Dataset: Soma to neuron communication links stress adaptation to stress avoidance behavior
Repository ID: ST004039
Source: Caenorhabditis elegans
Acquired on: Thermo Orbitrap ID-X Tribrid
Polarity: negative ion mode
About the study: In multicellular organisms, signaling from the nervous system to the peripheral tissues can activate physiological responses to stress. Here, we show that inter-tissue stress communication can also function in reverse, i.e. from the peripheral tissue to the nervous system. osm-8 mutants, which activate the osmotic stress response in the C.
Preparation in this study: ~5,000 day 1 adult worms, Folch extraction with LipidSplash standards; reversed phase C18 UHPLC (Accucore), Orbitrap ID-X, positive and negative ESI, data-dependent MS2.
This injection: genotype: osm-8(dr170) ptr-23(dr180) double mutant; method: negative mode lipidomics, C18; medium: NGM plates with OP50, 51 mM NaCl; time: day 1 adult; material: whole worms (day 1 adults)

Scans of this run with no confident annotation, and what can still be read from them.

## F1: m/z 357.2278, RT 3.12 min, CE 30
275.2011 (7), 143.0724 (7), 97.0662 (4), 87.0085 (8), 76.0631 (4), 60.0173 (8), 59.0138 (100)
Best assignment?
Tentative composition C19H33O6-. The spectrum may be mixed.
Annotated peaks: 275.2011 = C18H27O2- loss of CH6O4; 97.0662 = C6H9O-; 87.0085 = C3H3O3-; 59.0138 = C2H3O2-

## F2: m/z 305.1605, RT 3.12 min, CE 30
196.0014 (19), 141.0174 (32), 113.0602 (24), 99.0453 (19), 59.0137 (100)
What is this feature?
Tentative composition C14H25O7-. The spectrum may be mixed.
Annotated peaks: 113.0602 = C6H9O2- loss of C8H16O5; 99.0453 = C5H7O2-; 59.0137 = C2H3O2-

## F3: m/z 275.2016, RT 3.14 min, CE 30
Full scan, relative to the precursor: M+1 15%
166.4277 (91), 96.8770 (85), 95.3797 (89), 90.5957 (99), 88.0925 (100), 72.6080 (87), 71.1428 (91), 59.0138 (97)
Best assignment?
Composition C18H27O2-; not identified further. A better scan would help confirm this. Much of the strong signal is not assigned to this ion.

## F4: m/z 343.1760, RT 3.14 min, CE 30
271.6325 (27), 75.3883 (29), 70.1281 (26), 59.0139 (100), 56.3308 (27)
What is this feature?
Composition C17H27O7-; not identified further. A better scan would help confirm this. The spectrum may be mixed.

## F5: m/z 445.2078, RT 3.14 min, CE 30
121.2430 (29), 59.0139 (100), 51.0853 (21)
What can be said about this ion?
Tentative composition C21H33O10-. A better scan would help confirm this. The spectrum may be mixed.
Annotated peaks: 59.0139 = C2H3O2-

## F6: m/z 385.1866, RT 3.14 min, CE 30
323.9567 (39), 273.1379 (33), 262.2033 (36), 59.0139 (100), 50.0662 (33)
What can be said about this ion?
Composition C19H29O8-; not identified further. A better scan would help confirm this. Much of the strong signal is not assigned to this ion. The spectrum may be mixed.

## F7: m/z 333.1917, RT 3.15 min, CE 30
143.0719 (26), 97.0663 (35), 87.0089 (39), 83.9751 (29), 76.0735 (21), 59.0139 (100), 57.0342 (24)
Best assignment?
Tentative composition C16H29O7-. A better scan would help confirm this. The spectrum may be mixed.
Annotated peaks: 143.0719 = C7H11O3- loss of C9H18O4; 97.0663 = C6H9O-; 87.0089 = C3H3O3-; 59.0139 = C2H3O2-; 57.0342 = C3H5O-

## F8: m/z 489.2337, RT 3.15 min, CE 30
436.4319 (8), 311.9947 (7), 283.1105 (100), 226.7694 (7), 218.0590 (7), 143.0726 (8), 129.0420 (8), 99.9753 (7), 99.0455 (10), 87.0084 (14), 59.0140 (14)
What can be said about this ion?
Tentative composition C23H37O11-. Another ion of the same compound would help confirm this. Much of the strong signal is not assigned to this ion. The spectrum may be mixed.

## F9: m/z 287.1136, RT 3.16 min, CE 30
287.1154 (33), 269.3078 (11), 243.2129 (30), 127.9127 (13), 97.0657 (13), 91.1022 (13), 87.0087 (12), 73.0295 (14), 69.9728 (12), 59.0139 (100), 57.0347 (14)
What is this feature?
Tentative composition C13H19O7-. The spectrum may be mixed.
Annotated peaks: 287.1154 = C13H19O7- (precursor); 97.0657 = C6H9O- loss of C7H10O6; 87.0087 = C3H3O3-; 73.0295 = C3H5O2-; 59.0139 = C2H3O2-; 57.0347 = C3H5O-

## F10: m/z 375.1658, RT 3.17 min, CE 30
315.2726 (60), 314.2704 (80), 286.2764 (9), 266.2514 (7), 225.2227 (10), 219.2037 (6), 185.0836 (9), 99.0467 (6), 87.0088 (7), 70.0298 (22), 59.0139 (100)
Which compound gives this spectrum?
Composition C17H27O9-; not identified further. A better scan would help confirm this. Much of the strong signal is not assigned to this ion. The spectrum may be mixed.

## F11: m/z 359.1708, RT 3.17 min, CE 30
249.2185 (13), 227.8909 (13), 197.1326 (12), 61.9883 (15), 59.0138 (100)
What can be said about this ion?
Tentative composition C17H27O8-. The spectrum may be mixed.
Annotated peaks: 197.1326 = C15H17- loss of C2H10O8; 59.0138 = C2H3O2-

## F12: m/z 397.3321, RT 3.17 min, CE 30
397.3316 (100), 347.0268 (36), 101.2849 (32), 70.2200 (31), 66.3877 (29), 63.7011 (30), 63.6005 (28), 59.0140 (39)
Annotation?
Tentative composition C24H45O4-. A better scan would help confirm this. Much of the strong signal is not assigned to this ion. The spectrum may be mixed.

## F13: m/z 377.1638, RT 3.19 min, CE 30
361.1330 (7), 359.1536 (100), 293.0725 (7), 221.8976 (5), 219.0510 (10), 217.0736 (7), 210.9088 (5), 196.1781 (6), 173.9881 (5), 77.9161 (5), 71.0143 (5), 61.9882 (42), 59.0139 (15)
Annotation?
Mass differences fit H2O to 359.1536. The spectrum may be mixed.

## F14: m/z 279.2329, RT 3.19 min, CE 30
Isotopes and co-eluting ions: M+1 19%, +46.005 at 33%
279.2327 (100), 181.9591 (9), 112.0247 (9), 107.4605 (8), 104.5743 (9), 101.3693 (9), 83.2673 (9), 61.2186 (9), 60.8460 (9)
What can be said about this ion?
Composition C18H31O2-; not identified further. Another ion of the same compound would help confirm this.

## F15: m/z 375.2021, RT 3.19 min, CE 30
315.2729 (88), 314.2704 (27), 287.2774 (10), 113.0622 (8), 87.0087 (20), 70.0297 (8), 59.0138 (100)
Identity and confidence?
Composition C18H31O8-; not identified further. A better scan would help confirm this. The spectrum may be mixed.
Annotated peaks: 87.0087 = C3H3O3-; 59.0138 = C2H3O2-

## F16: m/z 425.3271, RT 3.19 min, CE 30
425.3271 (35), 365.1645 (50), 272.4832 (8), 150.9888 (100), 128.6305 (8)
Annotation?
Composition C25H45O5-; not identified further. A better scan would help confirm this. Much of the strong signal is not assigned to this ion. The spectrum may be mixed.

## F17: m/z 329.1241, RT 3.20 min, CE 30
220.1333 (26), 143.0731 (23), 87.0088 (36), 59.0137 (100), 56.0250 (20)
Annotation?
Tentative composition C15H21O8-. The spectrum may be mixed.
Annotated peaks: 87.0088 = C3H3O3-; 59.0137 = C2H3O2-

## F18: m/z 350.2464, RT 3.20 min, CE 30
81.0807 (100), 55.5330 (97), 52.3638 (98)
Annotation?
Composition C18H37ClNO3-; not identified further. Another ion of the same compound would help confirm this. Much of the strong signal is not assigned to this ion.

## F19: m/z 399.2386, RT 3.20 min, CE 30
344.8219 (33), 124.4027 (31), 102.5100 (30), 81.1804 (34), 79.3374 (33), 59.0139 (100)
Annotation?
Tentative composition C21H35O7-. A better scan would help confirm this. Much of the strong signal is not assigned to this ion. The spectrum may be mixed.

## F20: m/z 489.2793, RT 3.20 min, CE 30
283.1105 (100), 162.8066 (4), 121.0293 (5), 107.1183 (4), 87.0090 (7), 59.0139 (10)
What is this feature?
Not annotated. The spectrum may be mixed.

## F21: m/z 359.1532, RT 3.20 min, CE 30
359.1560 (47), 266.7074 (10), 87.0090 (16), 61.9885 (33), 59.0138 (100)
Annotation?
Tentative composition C17H25O8-. What was isolated is the M+2 isotope of that ion. The spectrum may be mixed.

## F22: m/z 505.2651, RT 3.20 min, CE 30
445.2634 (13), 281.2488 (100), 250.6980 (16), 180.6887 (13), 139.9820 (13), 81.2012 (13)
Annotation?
Tentative composition C24H41O11-. Another ion of the same compound would help confirm this. The spectrum may be mixed.
Annotated peaks: 281.2488 = C18H33O2-

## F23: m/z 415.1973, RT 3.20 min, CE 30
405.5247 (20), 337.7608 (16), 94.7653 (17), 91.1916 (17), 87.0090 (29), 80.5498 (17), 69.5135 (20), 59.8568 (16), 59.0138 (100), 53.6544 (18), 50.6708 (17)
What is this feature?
Tentative composition C20H31O9-. Much of the strong signal is not assigned to this ion. The spectrum may be mixed.

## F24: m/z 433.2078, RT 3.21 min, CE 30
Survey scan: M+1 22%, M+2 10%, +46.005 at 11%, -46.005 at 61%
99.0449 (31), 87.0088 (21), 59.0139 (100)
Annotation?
Composition C20H33O10-; not identified further.
Annotated peaks: 99.0449 = C5H7O2-; 87.0088 = C3H3O3-; 59.0139 = C2H3O2-

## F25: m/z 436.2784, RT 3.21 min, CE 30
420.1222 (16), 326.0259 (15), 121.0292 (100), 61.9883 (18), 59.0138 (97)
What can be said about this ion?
Composition C25H39O6-; not identified further. What was isolated is the M+1 isotope of that ion. The spectrum may be mixed.
